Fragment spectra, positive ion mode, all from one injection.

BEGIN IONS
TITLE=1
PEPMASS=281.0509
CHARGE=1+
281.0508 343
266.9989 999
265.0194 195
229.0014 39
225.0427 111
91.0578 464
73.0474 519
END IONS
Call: Reads as siloxane background ion. (p = 0.95). Eluted at 0.0 min.

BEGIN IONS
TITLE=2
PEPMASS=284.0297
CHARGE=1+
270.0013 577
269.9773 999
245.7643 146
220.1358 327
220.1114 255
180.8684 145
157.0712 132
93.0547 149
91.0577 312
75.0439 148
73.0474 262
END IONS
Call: Reads as inorganic or metal-containing ion. This scan alone may not settle the call. (p = 0.78). Eluted at 0.1 min.

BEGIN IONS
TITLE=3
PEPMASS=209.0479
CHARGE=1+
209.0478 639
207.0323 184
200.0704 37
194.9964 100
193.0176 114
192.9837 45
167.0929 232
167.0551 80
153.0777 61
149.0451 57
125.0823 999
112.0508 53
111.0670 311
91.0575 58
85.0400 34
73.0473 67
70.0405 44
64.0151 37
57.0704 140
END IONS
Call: Reads as siloxane background ion. This scan alone may not settle the call. (p = 0.93). Eluted at 0.0 min.

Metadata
Source given for the study: environmental samples
MS platform: Q Exactive
Setting: CTD cast seawater
Method: LC-MS/MS positive mode, Q Exactive
Material: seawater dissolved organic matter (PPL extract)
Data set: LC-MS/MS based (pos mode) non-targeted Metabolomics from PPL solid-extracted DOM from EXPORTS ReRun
